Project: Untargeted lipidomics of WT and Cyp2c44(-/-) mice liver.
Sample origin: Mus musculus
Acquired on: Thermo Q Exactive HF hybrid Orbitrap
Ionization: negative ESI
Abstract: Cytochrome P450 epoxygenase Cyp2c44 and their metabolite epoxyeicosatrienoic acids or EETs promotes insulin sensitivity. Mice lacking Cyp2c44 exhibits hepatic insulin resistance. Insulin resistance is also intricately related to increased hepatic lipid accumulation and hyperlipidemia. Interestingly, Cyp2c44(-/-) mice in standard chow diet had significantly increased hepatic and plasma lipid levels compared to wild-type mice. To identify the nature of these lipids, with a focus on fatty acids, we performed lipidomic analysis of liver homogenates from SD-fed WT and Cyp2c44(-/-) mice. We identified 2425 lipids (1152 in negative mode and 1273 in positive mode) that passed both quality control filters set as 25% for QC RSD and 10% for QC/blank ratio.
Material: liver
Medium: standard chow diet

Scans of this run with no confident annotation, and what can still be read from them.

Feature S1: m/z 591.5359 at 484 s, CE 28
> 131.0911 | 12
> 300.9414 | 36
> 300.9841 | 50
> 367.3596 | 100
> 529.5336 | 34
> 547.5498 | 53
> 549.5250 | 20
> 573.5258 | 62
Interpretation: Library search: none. Formula: undetermined. Precursor loses H2O to 573.5258, C2H2O to 549.5250.

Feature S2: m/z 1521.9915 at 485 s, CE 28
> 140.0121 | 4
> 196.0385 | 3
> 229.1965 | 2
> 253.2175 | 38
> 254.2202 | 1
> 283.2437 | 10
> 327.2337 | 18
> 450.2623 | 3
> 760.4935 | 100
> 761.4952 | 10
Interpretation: The ion is C86H143N2O16P2-. This ion alone may not settle the call. Some main peaks are unassigned, so the spectrum may be mixed.

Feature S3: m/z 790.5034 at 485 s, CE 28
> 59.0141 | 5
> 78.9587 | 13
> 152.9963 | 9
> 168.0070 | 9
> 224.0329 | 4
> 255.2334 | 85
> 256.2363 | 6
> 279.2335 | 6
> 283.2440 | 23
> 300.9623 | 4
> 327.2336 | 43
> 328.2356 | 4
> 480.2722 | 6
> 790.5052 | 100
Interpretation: Ion C44H73NO9P-, likely [M-H]- of C44H74NO9P; structure open. Class: Glycerophospholipids.
Possible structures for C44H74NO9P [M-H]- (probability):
- CCC=CCC=CCC=CCC=CCC=CCC=CCCC(=O)OC(COC(=O)CCCCCCCCCCCCCCC)COP(=O)(O)OCCNC=O (in silico) 9%
- CCC=CCC=CCC=CCC=CCC=CCC=CCCC(=O)OCC(COP(=O)(O)OCCNC(=O)CCCCCCCCCCCCC)OC(=O)CC 3%
- none of these 88%
Peak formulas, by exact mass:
- m/z 59.0141 C2H3O2-
- m/z 78.9587 O3P-
- m/z 152.9963 C3H6O5P-
- m/z 168.0070 C3H7NO5P-
- m/z 224.0329 C6H11NO6P-
- m/z 255.2334 C16H31O2-
- m/z 279.2335 C18H31O2-
- m/z 283.2440 C21H31-
- m/z 327.2336 C22H31O2-
- m/z 480.2722 C22H43NO8P-
- m/z 790.5052 C44H73NO9P- (precursor)

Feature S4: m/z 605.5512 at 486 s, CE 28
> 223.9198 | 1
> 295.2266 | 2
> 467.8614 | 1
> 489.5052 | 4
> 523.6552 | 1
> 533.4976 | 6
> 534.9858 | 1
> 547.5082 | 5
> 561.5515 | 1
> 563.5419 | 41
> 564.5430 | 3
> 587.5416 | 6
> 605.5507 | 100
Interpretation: Ion formula probably C39H73O4-. A better scan would help confirm this.
Peak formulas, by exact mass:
- m/z 489.5052 C34H65O-
- m/z 547.5082 C36H67O3-
- m/z 563.5419 C37H71O3-
- m/z 587.5416 C39H71O3-
- m/z 605.5507 C39H73O4- (precursor)

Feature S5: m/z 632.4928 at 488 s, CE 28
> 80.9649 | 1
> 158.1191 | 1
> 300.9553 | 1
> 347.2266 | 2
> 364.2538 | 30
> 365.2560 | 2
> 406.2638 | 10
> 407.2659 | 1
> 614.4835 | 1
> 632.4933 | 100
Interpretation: Ion C35H70NO6S-, likely [M-H]- of C35H71NO6S; structure open. Class: Fatty Acyls.
Possible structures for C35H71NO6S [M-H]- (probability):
- CC(C)CCCCCCCCCCCCC(O)C(CS(=O)(=O)O)NC(=O)CC(O)CCCCCCCCCCCC(C)C (in silico) 19%
- none of these 81%
Peak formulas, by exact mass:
- m/z 347.2266 C18H35O4S-
- m/z 364.2538 C18H38NO4S-
- m/z 406.2638 C20H40NO5S-
- m/z 632.4933 C35H70NO6S- (precursor)

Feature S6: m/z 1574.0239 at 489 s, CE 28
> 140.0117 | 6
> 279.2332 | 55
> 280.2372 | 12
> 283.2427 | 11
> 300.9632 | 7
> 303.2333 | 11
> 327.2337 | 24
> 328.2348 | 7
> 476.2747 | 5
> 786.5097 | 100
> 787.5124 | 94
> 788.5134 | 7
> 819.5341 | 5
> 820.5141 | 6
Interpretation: The ion is C90H147N2O16P2-. This ion alone may not settle the call. Some main peaks are unassigned, so the spectrum may be mixed.

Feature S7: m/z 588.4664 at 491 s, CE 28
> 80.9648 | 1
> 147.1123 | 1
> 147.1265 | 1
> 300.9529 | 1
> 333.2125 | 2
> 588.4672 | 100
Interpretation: Ion C33H66NO5S-, likely [M-H]- of C33H67NO5S; structure open.
Possible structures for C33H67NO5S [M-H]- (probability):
- 2-(hexadecanoylamino)-3-hydroxyheptadecane-1-sulfonic acid, CCCCCCCCCCCCCCCC(=O)NC(CS(=O)(=O)O)C(O)CCCCCCCCCCCCCC 15%
- none of these 85%
Peak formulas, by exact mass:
- m/z 80.9648 HO3S-
- m/z 333.2125 C17H33O4S-
- m/z 588.4672 C33H66NO5S- (precursor)

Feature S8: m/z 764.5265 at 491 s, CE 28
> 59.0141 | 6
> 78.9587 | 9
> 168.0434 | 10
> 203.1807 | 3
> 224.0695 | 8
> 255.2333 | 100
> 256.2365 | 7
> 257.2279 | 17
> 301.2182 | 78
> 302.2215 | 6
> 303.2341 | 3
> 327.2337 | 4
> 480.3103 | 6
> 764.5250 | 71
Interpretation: Tentatively CCC=CCC=CCC=CCC=CCC=CCCCC(=O)OCC(COP(=O)(O)OCCN(C)C)OC(=O)CCCCCCCCCCCCCCC or a related isomer (C43H76NO8P, [M-H]-).
Possible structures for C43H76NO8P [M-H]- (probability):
- CCC=CCC=CCC=CCC=CCC=CCCCC(=O)OC(COC(=O)CCCCCCCCCCCCCCC)COP(=O)(O)OCCN(C)C 18%
- CCC=CCC=CCC=CCC=CCC=CCCCC(=O)OCC(COP(=O)(O)OCCN(C)C)OC(=O)CCCCCCCCCCCCCCC 18%
- CCC=CCC=CCC=CCC=CCCCCC(=O)OCC(COP(=O)(O)OCCN(C)C)OC(=O)CCCCCCCC=CCCCCCCCC 3%
- none of these 61%
Peak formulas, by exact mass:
- m/z 59.0141 C2H3O2-
- m/z 78.9587 O3P-
- m/z 168.0434 C4H11NO4P-
- m/z 224.0695 C7H15NO5P-
- m/z 255.2333 C16H31O2-
- m/z 257.2279 C19H29-
- m/z 301.2182 C20H29O2-
- m/z 480.3103 C23H47NO7P-
- m/z 764.5250 C43H75NO8P- (precursor)

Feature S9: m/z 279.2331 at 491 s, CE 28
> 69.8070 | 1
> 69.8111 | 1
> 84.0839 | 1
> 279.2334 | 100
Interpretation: Ion formula probably C18H31O2-. A better scan would help confirm this.

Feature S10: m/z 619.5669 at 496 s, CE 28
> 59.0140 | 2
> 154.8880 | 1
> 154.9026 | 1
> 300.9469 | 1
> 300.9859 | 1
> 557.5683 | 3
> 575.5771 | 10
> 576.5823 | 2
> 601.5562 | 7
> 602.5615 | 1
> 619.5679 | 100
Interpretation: Ion C40H75O4-, likely [M-H]- of C40H76O4; structure open. Class: Fatty Acyls.
Peak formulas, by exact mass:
- m/z 59.0140 C2H3O2-
- m/z 557.5683 C39H73O-
- m/z 575.5771 C39H75O2-
- m/z 601.5562 C40H73O3-
- m/z 619.5679 C40H75O4- (precursor)

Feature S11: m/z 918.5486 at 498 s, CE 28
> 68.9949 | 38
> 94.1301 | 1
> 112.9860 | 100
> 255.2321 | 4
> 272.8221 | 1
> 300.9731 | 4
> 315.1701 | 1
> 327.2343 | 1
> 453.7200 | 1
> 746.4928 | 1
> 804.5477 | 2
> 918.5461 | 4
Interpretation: Ion formula probably C48H82NNaO12P-. This ion alone may not settle the call.
Peak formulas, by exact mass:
- m/z 112.9860 C2H2NaO4-
- m/z 300.9731 C8H7NaO9P-
- m/z 918.5461 C48H82NNaO12P- (precursor)

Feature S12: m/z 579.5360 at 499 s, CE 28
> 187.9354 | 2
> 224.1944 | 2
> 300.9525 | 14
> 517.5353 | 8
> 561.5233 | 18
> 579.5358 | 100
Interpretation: The ion is C37H71O4-. A better scan would help confirm this.

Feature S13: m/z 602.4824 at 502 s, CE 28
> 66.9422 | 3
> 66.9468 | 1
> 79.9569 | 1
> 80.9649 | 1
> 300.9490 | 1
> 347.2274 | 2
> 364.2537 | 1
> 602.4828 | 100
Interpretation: Ion formula probably C34H68NO5S-. A better scan would help confirm this.
Possible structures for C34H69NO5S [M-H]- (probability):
- CCCCCCCCCCCCCCCC(=O)NC(CS(=O)(=O)O)C(O)CCCCCCCCCCCCCCC 10%
- none of these 90%
Peak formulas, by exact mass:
- m/z 80.9649 HO3S-
- m/z 347.2274 C18H35O4S-
- m/z 364.2537 C18H38NO4S-
- m/z 602.4828 C34H68NO5S- (precursor)

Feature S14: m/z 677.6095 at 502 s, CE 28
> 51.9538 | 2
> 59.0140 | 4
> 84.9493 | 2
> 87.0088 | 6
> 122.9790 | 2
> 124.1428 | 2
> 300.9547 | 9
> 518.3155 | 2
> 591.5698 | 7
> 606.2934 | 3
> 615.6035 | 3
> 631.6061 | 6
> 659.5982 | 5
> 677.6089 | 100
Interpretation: Reads as inorganic or metal-containing ion.

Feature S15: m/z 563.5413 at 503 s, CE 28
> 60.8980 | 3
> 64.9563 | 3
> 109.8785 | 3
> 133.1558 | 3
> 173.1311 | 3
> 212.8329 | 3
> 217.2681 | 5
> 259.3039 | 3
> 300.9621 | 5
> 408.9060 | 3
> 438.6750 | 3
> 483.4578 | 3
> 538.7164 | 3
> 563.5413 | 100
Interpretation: Reads as inorganic or metal-containing ion.

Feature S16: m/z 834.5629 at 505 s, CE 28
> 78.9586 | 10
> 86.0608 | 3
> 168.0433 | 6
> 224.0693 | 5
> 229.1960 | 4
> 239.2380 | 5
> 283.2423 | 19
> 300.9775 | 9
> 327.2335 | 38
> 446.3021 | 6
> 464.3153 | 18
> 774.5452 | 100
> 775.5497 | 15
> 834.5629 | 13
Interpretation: Likely the lipid PC O-38:7 (C46H80NO7P, [M+HCOO]-).
Peak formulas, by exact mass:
- m/z 78.9586 O3P-
- m/z 168.0433 C4H11NO4P-
- m/z 224.0693 C7H15NO5P-
- m/z 229.1960 C17H25-
- m/z 239.2380 C16H31O-
- m/z 327.2335 C22H31O2-
- m/z 464.3153 C23H47NO6P-
- m/z 774.5452 C45H77NO7P-
- m/z 834.5629 C47H81NO9P- (precursor)

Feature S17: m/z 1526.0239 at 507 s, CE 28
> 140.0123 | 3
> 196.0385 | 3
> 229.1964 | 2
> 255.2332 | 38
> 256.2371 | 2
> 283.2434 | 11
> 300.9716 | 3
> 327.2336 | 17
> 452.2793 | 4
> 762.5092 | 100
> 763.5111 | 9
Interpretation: The ion is C86H147N2O16P2-. This ion alone may not settle the call. Some main peaks are unassigned, so the spectrum may be mixed.

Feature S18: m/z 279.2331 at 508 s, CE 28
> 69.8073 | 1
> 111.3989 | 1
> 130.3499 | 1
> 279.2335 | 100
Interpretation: Ion formula probably C18H31O2-. A better scan would help confirm this.

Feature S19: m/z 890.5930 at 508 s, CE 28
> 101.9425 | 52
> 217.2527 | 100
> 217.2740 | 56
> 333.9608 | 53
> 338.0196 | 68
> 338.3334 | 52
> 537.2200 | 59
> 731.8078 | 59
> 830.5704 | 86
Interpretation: Ion formula probably C50H85NO10P-. Some main peaks are unassigned, so the spectrum may be mixed.

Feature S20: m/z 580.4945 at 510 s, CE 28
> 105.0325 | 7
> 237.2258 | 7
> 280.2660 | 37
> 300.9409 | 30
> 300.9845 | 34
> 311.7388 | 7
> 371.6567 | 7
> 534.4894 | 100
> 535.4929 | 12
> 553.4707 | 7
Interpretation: The ion is C35H66NO5-. A better scan would help confirm this.
Peak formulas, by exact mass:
- m/z 280.2660 C18H34NO-
- m/z 534.4894 C34H64NO3-

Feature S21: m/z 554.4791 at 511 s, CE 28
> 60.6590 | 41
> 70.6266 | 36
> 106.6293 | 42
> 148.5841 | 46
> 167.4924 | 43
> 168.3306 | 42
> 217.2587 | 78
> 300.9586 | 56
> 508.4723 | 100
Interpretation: The ion is C33H64NO5-. Some main peaks are unassigned, so the spectrum may be mixed.

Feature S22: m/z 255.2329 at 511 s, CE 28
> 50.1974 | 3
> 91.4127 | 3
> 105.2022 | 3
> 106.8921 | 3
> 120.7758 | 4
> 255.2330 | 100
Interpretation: Ion formula probably C16H31O2-. A better scan would help confirm this.

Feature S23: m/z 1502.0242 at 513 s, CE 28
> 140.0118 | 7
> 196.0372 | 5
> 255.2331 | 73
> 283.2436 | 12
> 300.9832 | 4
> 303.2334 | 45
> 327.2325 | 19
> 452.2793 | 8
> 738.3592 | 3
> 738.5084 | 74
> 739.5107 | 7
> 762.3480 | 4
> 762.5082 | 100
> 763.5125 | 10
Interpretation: Ion formula probably C84H147N2O16P2-. This ion alone may not settle the call. Some main peaks are unassigned, so the spectrum may be mixed.

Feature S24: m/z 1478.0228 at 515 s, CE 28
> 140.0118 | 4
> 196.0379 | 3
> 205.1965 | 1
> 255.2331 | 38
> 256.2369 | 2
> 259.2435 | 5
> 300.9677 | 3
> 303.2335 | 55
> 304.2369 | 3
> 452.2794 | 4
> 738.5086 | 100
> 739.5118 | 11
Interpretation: The ion is C82H147N2O16P2-. This ion alone may not settle the call. Some main peaks are unassigned, so the spectrum may be mixed.

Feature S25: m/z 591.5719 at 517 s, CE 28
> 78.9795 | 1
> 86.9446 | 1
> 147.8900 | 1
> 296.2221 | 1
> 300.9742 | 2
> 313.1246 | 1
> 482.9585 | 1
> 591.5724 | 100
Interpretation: Reads as inorganic or metal-containing ion.

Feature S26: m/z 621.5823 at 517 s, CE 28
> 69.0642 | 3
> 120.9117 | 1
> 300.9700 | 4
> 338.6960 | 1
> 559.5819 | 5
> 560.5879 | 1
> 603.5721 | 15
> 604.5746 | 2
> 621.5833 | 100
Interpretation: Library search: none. Candidate ion formulas, none certain: C40H77O4-, score 0.96. If right, neutral C40H78O4, [M-H]-. If C40H77O4-: assigned ions: 603.5721 C40H75O3-, 559.5819 C39H75O-. Precursor loses H2O to 603.5721.

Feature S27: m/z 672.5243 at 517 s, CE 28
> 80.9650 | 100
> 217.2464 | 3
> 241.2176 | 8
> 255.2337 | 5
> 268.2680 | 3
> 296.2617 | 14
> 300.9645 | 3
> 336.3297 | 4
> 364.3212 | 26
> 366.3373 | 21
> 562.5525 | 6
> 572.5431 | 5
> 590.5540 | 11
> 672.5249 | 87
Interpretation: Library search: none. Candidate ion formulas, none certain: C38H74NO6S-, score 0.36.

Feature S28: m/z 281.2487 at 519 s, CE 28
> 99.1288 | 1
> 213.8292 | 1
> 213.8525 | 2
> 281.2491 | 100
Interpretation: The ion is C18H33O2-. Possibly formed in the source.

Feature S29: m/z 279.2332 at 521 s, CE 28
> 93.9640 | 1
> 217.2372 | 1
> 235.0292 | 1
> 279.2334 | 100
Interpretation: Ion formula probably C18H31O2-. Possibly formed in the source.
